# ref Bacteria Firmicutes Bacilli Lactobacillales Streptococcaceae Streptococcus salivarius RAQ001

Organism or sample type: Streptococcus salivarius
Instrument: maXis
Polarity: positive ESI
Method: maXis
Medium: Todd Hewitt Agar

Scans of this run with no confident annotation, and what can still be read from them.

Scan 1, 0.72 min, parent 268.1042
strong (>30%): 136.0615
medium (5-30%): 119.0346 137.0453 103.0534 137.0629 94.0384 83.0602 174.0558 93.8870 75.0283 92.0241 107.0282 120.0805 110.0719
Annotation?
Likely Adenosine, Nc1ncnc2c1ncn2C1OC(CO)C(O)C1O (C10H13N5O4, [M+H]+). Class: Purine nucleosides.
Candidates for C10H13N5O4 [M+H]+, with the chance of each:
  Adenosine, Nc1ncnc2c1ncn2C1OC(CO)C(O)C1O: 0.77
  something else: 0.23
Fragment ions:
  83.0602 = C4H7N2+ (loss of C6H7N3O4)
  92.0241 = C4H2N3+ (loss of C6H12N2O4)
  94.0384 = C4H4N3+ (loss of C6H10N2O4)
  110.0719 = C5H8N3+ (loss of C5H6N2O4)
  120.0805 = C8H10N+ (loss of C2H4N4O4)
  136.0615 = C5H6N5+ protonated adenine
  137.0453 = C5H5N4O+ (loss of C5H9NO3)

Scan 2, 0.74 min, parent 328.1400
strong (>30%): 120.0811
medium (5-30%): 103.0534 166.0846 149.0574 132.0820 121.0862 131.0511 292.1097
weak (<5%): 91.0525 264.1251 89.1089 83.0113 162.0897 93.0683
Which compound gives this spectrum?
Best ion formula, uncertain: C15H22NO7+. Class: Carboxylic acids and derivatives.
Fragment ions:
  83.0113 = C4H3O2+
  93.0683 = C7H9+
  103.0534 = C8H7+
  120.0811 = C8H10N+
  132.0820 = C9H10N+ (loss of C6H12O7)
  166.0846 = C9H12NO2+ (loss of C6H10O5)
  264.1251 = C14H18NO4+ (loss of CH2O2 + H2O)

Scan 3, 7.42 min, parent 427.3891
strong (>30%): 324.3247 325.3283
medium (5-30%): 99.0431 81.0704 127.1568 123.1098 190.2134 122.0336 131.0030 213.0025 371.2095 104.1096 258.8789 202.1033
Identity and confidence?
Best ion formula, uncertain: C25H51N2O3+.
Candidates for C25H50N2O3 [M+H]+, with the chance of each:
  carboxymethyl-dimethyl-[3-(octadecanoylamino)propyl]azanium, CCCCCCCCCCCCCCCCCC(=O)NCCC[N+](C)(C)CC(=O)[O-]: 0.38
  CC(C)CCCCCCCCCCCCCCC(=O)NCCC[N+](C)(C)CC(=O)[O-]: 0.05
  something else: 0.57
Fragment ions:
  81.0704 = C6H9+
  99.0431 = C5H7O2+
  324.3247 = C21H42NO+ (loss of C4H9NO2)

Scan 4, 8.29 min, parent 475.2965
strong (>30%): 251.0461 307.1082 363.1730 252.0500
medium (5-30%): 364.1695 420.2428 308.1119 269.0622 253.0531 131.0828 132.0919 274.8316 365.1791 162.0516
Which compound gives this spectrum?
Ion C28H44O4P+, likely [M+H]+ of C28H43O4P; structure open. Class: Organic phosphoric acids and derivatives.
Candidates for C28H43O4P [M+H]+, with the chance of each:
  bis(2,4-ditert-butylphenyl) hydrogen phosphate, CC(C)(C)c1ccc(OP(=O)(O)Oc2ccc(C(C)(C)C)cc2C(C)(C)C)c(C(C)(C)C)c1: 0.30
  bis(2,6-ditert-butylphenyl) hydrogen phosphate, CC(C)(C)c1cccc(C(C)(C)C)c1OP(=O)(O)Oc1c(C(C)(C)C)cccc1C(C)(C)C: 0.07
  CC(C)(C)CC(C)(C)c1ccc(OP(=O)(O)Oc2ccc(C(C)(C)CC(C)(C)C)cc2)cc1: 0.04
  bis(3,5-ditert-butylphenyl) hydrogen phosphate, CC(C)(C)c1cc(OP(=O)(O)Oc2cc(C(C)(C)C)cc(C(C)(C)C)c2)cc(C(C)(C)C)c1: 0.03
  something else: 0.56
Fragment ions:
  251.0461 = C12H12O4P+
  307.1082 = C16H20O4P+ (loss of C12H24)
  363.1730 = C20H28O4P+ (loss of C8H16)

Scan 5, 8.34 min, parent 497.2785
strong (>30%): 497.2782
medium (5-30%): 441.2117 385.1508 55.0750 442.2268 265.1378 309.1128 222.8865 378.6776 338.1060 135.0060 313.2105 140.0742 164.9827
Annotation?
The ion is C28H43NaO4P+. This ion alone may not settle the call.

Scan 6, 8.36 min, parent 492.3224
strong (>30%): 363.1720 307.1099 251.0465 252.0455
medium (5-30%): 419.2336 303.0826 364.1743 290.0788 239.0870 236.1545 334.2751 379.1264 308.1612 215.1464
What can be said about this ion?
Best ion formula, uncertain: C30H42N3O3+.
Fragment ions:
  239.0870 = C19H11+
  307.1099 = C18H15N2O3+ (loss of C12H27N)
  334.2751 = C21H36NO2+ (loss of C9H6N2O)
  363.1720 = C22H23N2O3+ (loss of C8H19N)
  419.2336 = C26H31N2O3+ (loss of C4H11N)

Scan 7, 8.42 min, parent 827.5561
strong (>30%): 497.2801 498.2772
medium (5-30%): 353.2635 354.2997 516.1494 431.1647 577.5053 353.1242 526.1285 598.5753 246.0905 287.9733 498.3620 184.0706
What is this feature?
Tentatively the lipid PC 36:6;O2 (C44H76NO10P, [M+NH4]+).
Fragment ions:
  354.2997 = C21H40NO3+
  497.2801 = C25H42N2O6P+
  598.5753 = C37H76NO4+

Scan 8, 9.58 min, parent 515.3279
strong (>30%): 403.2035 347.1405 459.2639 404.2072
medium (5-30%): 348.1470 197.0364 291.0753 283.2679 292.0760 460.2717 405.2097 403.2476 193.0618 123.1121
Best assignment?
Ion C31H48O4P+, likely [M+H]+ of C31H47O4P; structure open.
Candidates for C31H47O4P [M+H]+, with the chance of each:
  CC(=O)CP(=O)(Oc1ccc(C(C)(C)C)cc1C(C)(C)C)Oc1ccc(C(C)(C)C)cc1C(C)(C)C (in silico): 0.06
  CC(C)(C)c1cc2c(c(C(C)(C)C)c1)OP(=O)(O)Oc1c(cc(C(C)(C)C)cc1C(C)(C)C)CCC2: 0.06
  something else: 0.88
Fragment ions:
  193.0618 = C7H14O4P+
  197.0364 = C9H10O3P+
  291.0753 = C15H16O4P+
  347.1405 = C19H24O4P+ (loss of C12H24)
  403.2035 = C23H32O4P+ (loss of C8H16)
  459.2639 = C27H40O4P+ (loss of C4H8)

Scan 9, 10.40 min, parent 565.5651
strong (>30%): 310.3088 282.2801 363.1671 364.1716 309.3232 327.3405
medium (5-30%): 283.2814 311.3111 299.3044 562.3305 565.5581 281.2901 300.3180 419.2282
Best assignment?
Best ion formula, uncertain: C36H73N2O2+. Much of the strong signal is not assigned to this ion.

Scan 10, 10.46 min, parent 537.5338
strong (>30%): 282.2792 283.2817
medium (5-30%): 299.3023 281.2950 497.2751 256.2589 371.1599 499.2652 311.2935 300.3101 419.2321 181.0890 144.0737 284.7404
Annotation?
Best ion formula, uncertain: C34H69N2O2+.
Candidates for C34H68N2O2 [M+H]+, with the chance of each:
  N-[2-(hexadecanoylamino)ethyl]hexadecanamide, CCCCCCCCCCCCCCCC(=O)NCCNC(=O)CCCCCCCCCCCCCCC: 0.31
  2-hexyl-N-[2-(2-hexyldecanoylamino)ethyl]decanamide, CCCCCCCCC(CCCCCC)C(=O)NCCNC(=O)C(CCCCCC)CCCCCCCC: 0.03
  something else: 0.66
Fragment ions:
  281.2950 = C18H37N2+
  282.2792 = C18H36NO+
  311.2935 = C20H39O2+

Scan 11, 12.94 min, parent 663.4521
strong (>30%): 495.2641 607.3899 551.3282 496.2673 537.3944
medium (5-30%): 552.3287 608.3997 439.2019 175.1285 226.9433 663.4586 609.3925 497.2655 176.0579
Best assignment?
Tentatively Tris(2,4-di-tert-butylphenyl)phosphate, CC(C)(C)c1ccc(OP(=O)(Oc2ccc(C(C)(C)C)cc2C(C)(C)C)Oc2ccc(C(C)(C)C)cc2C(C)(C)C)c(C(C)(C)C)c1 (C42H63O4P, [M+H]+). Class: Organic phosphoric acids and derivatives.
Candidates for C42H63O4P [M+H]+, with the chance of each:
  Tris(2,4-di-tert-butylphenyl)phosphate, CC(C)(C)c1ccc(OP(=O)(Oc2ccc(C(C)(C)C)cc2C(C)(C)C)Oc2ccc(C(C)(C)C)cc2C(C)(C)C)c(C(C)(C)C)c1: 0.52
  tris(2,6-ditert-butylphenyl) phosphate, CC(C)(C)c1cccc(C(C)(C)C)c1OP(=O)(Oc1c(C(C)(C)C)cccc1C(C)(C)C)Oc1c(C(C)(C)C)cccc1C(C)(C)C: 0.10
  something else: 0.38
Fragment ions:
  439.2019 = C26H32O4P+
  495.2641 = C30H40O4P+ (loss of C12H24)
  551.3282 = C34H48O4P+ (loss of C8H16)
  607.3899 = C38H56O4P+ (loss of C4H8)
  663.4586 = C42H64O4P+ precursor
